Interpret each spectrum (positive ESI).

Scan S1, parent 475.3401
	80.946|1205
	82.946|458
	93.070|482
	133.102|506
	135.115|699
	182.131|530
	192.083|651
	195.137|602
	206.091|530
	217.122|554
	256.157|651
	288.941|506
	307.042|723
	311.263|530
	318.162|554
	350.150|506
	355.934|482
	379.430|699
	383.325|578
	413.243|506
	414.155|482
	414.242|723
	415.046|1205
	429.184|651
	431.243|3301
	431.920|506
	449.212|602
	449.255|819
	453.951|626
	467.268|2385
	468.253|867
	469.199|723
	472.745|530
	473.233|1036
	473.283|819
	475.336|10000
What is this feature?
Fragments with one fitting formula: 133.102 C10H13+, 93.070 C7H9+. No formula scored well. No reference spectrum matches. Elutes at 281 s.

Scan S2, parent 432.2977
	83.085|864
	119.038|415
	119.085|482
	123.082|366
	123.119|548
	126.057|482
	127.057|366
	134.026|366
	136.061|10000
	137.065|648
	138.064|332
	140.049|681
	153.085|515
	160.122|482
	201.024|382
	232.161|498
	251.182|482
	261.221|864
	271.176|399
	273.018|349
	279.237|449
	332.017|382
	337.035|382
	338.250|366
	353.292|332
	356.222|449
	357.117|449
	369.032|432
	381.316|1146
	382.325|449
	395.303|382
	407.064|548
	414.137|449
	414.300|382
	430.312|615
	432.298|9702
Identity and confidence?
Ion C23H38N5O3+, likely [M+H]+ of C23H37N5O3; structure open. This scan alone may not settle the call. Estimated probability 0.71. Elutes at 282 s.
Fragment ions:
  83.085 = C6H11+
  119.085 = C9H11+
  136.061 = C5H6N5+
  140.049 = C10H6N+
  261.221 = C18H29O+
  279.237 = C12H31N4O3+
  432.298 = C23H38N5O3+ precursor
Ranked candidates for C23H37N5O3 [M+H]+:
  O=C(O)CCCCCCCCCCCCCCCCC(=O)Nc1ncnc2nc[nH]c12 (in silico), p=0.10
  10-(6-aminopurin-9-yl)-8-oxooctadecanoic acid, CCCCCCCCC(CC(=O)CCCCCCC(=O)O)n1cnc2c(N)ncnc21, p=0.04
  other, p=0.86

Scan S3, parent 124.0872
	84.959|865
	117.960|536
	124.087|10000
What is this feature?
Tentative composition C6H10N3+. This scan alone may not settle the call. Elutes at 283 s.

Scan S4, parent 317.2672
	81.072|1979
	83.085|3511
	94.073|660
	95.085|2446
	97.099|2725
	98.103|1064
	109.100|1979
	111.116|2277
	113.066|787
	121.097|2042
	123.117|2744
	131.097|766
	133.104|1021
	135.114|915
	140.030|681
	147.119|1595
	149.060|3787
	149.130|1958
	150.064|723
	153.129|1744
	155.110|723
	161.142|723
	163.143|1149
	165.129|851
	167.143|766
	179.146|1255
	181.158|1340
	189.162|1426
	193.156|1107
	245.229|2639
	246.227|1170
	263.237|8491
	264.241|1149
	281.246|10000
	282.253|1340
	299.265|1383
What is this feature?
[M+H]+ of C18H36O4; a weak lead is 10,12-dihydroxyoctadecanoic acid, CCCCCCC(O)CC(O)CCCCCCCCC(=O)O or something close to it. Class: Fatty Acyls. Estimated probability 0.50. Elutes at 284 s.
Fragment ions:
  83.085 = C6H11+
  95.085 = C7H11+
  109.100 = C8H13+
  111.116 = C8H15+
  123.117 = C9H15+
  153.129 = C10H17O+
  167.143 = C11H19O+
  263.237 = C18H31O+ loss of 3 H2O
  281.246 = C18H33O2+ loss of 2 H2O
Ranked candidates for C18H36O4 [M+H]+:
  9,10-Dihydroxystearic acid, CCCCCCCCC(O)C(O)CCCCCCCC(=O)O, p=0.11
  10,13-dihydroxyoctadecanoic acid, CCCCCC(O)CCC(O)CCCCCCCCC(=O)O, p=0.08
  8,11-dihydroxyoctadecanoic acid, CCCCCCCC(O)CCC(O)CCCCCCC(=O)O, p=0.06
  10,12-dihydroxyoctadecanoic acid, CCCCCCC(O)CC(O)CCCCCCCCC(=O)O, p=0.06
  9,12-dihydroxy stearic acid, CCCCCCC(O)CCC(O)CCCCCCCC(=O)O, p=0.05
  other, p=0.64

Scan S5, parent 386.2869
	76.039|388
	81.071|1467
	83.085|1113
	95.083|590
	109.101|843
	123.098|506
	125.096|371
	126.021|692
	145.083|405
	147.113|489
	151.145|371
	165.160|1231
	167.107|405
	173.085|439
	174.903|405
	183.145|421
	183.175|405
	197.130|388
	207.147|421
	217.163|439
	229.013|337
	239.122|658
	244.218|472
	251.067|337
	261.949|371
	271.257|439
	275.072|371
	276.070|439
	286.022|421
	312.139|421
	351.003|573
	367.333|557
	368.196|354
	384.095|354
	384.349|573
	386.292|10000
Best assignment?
Tentative composition C21H40NO5+. This scan alone may not settle the call. Elutes at 284 s.

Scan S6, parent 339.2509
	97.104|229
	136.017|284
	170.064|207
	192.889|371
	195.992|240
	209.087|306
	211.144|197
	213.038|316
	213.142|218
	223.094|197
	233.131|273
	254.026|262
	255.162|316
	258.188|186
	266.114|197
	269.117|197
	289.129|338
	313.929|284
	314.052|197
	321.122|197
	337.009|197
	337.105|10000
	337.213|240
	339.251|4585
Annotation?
Tentative composition C18H36NaO4+. This scan alone may not settle the call. Some main peaks are unassigned, so the spectrum may be mixed. Elutes at 285 s.

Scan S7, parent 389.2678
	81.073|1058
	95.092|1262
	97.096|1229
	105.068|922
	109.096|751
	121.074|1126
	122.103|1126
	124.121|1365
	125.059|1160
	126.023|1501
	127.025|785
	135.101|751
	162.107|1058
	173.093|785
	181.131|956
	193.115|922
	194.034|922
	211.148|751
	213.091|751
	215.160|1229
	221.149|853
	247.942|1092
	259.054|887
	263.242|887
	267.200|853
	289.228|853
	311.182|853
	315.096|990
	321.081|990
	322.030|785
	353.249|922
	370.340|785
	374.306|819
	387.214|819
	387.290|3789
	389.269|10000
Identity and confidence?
Tentative composition C24H37O4+. This scan alone may not settle the call. Some main peaks are unassigned, so the spectrum may be mixed. Elutes at 285 s.

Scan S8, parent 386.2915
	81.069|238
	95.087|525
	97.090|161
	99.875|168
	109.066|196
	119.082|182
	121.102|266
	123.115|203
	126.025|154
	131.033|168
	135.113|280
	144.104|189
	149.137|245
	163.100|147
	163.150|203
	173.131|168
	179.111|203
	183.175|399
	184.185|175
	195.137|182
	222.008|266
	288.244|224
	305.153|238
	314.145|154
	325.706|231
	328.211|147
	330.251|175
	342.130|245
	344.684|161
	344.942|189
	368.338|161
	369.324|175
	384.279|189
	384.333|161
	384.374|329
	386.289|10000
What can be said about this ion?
Tentative composition C21H40NO5+. Elutes at 285 s.

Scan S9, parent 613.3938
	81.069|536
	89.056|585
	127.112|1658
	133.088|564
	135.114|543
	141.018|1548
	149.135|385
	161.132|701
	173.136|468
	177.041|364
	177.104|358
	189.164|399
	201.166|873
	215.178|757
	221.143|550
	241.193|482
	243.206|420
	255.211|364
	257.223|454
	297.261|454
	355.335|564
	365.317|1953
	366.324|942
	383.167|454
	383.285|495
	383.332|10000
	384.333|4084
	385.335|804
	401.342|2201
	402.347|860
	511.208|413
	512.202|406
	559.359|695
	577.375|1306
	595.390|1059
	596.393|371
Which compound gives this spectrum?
[M+H]+ of C33H56O10; a weak lead is cholestane-3,7,12,25-tetrol-3-glucuronide, CC(CCCC(C)(C)O)C1CCC2C3C(O)CC4CC(OC5OC(C(=O)O)C(O)C(O)C5O)CCC4(C)C3CC(O)C12C or something close to it. Class: Steroids and steroid derivatives. Estimated probability 0.51. Elutes at 290 s.
Fragment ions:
  81.069 = C6H9+
  127.112 = C8H15O+
  141.018 = C6H5O4+
  161.132 = C12H17+
  201.166 = C15H21+
  355.335 = C26H43+
  383.332 = C27H43O+
  401.342 = C27H45O2+
  577.375 = C33H53O8+ loss of 2 H2O
Ranked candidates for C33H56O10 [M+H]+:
  cholestane-3,7,12,25-tetrol-3-glucuronide, CC(CCCC(C)(C)O)C1CCC2C3C(O)CC4CC(OC5OC(C(=O)O)C(O)C(O)C5O)CCC4(C)C3CC(O)C12C, p=0.20
  other, p=0.80

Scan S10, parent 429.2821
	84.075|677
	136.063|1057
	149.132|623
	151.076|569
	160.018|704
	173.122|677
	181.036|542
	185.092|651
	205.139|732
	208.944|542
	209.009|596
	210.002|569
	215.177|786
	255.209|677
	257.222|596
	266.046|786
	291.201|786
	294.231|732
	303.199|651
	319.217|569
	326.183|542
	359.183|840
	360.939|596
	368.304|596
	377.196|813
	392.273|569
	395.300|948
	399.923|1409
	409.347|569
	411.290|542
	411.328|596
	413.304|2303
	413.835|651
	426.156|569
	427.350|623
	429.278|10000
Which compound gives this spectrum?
Fragments with one fitting formula: 149.132 C11H17+. No formula scored well. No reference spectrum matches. Elutes at 291 s.

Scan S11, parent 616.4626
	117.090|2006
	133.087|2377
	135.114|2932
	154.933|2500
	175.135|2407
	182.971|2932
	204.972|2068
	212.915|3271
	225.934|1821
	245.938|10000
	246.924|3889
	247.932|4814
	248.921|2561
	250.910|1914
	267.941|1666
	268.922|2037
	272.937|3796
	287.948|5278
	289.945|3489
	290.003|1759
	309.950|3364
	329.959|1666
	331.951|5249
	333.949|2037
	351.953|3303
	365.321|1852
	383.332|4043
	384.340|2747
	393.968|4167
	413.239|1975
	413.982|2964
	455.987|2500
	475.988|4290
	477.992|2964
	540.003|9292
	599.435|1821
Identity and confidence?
Ion formula C30H66NO11+; adduct and structure open. This scan alone may not settle the call. Some main peaks are unassigned, so the spectrum may be mixed. Elutes at 292 s.

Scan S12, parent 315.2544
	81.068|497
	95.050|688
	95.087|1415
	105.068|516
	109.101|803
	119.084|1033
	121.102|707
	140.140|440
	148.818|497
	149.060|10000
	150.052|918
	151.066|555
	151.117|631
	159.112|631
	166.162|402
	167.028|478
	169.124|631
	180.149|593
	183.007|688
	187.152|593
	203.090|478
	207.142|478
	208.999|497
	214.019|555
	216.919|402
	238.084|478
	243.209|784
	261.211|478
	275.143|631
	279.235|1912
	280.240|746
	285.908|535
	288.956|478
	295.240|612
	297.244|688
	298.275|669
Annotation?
Tentative composition C18H35O4+. Elutes at 293 s.

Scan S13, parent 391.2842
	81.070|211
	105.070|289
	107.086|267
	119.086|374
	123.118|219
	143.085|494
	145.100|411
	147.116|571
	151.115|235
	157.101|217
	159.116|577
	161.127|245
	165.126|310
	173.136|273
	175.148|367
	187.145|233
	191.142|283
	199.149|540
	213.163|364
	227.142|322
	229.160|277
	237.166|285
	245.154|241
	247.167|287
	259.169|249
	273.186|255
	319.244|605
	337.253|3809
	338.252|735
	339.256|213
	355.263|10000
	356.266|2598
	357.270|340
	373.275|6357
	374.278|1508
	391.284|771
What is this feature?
Tentatively 12-Ketolithocholic acid, CC(CCC(=O)O)C1CCC2C3CCC4CC(O)CCC4(C)C3CC(=O)C12C (C24H38O4, [M+H]+). Class: Steroids and steroid derivatives. Estimated probability 0.57. Elutes at 294 s.
Fragment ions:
  143.085 = C11H11+
  145.100 = C11H13+
  147.116 = C11H15+
  199.149 = C15H19+
  319.244 = C24H31+ loss of H8O4
  337.253 = C24H33O+ loss of 3 H2O
  355.263 = C24H35O2+ loss of 2 H2O
  373.275 = C24H37O3+ loss of H2O
  391.284 = C24H39O4+ precursor
Ranked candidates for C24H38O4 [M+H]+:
  12-Ketolithocholic acid, CC(CCC(=O)O)C1CCC2C3CCC4CC(O)CCC4(C)C3CC(=O)C12C, p=0.57
  CC(CCC(=O)O)C1CCC2C3CCC4CCCCC4(C)C3C(=O)C(O)C12C, p=0.07
  3beta-Hydroxy-11-oxo-5beta-cholan-24-oic Acid, CC(CCC(=O)O)C1CCC2C3CCC4CC(O)CCC4(C)C3C(=O)CC12C, p=0.04
  3a,7k-chenodeoxy-cholic-acid, CC(CCC(=O)O)C1CCC2C3C(=O)CC4CC(O)CCC4(C)C3CCC12C, p=0.04
  7beta-Hydroxy-12-oxo-5beta-cholan-24-oic Acid, CC(CCC(=O)O)C1CCC2C3C(O)CC4CCCCC4(C)C3CC(=O)C12C, p=0.04
  other, p=0.24

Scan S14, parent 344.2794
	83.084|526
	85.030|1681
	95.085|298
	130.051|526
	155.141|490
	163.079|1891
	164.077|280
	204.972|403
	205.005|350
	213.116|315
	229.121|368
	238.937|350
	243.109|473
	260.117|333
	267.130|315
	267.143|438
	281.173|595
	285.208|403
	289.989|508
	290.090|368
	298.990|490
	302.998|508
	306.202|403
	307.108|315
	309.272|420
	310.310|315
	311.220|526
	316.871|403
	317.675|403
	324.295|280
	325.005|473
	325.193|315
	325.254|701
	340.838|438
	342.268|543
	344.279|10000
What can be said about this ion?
Ion formula C19H38NO4+; adduct and structure open. This scan alone may not settle the call. Elutes at 298 s.

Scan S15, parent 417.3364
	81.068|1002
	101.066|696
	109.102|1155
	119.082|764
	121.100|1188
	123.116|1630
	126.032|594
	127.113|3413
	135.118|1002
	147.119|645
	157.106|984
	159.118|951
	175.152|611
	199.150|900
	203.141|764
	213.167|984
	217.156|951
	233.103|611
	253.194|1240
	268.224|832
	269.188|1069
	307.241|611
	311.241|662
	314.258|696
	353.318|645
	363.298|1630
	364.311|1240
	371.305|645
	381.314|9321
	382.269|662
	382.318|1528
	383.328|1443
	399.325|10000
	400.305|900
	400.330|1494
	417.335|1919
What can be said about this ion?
Ion C27H45O3+, likely [M+H]+ of C27H44O3; structure open. Class: Steroids and steroid derivatives. Estimated probability 0.70. Elutes at 299 s.
Fragment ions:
  109.102 = C8H13+
  123.116 = C9H15+
  127.113 = C8H15O+
  135.118 = C10H15+
  159.118 = C12H15+
  353.318 = C26H41+ loss of CH2O2 + H2O
  381.314 = C27H41O+ loss of 2 H2O
  399.325 = C27H43O2+ loss of H2O
  417.335 = C27H45O3+ precursor
Ranked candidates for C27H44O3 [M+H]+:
  epoxy-7alpha-hydroxycholesterol, CC(CCC1OC1(C)C)C1CCC2C3C(O)C=C4CC(O)CCC4(C)C3CCC12C, p=0.18
  CC(CCC(O)C(C)(C)O)C1CCC2C3=CC=C4CC(O)CCC4(C)C3CCC21C, p=0.09
  Secalciferol, C=C1CCC(O)CC1=CC=C1CCCC2(C)C1CCC2C(C)CCC(O)C(C)(C)O, p=0.08
  CC(C)C(=O)CCC(C)C1CCC2C3C(O)C=C4CC(O)CCC4(C)C3CCC12C, p=0.05
  CC(C)C(O)CCC(C)C1CCC2C3=CC=C4CC(O)CC(O)C4(C)C3CCC21C, p=0.04
  other, p=0.56

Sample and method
Organism or sample type: Homo sapiens
Mass spectrometer: impact
Sample metadata: time: day 2; clinical group: healthy; extract: ethanol-water (9:1); material: feces; method: C18 reverse phase, ESI positive, Maxis Impact HD
Project: Malawi Legume Study
Keywords: Stool, metabolomics
MassIVE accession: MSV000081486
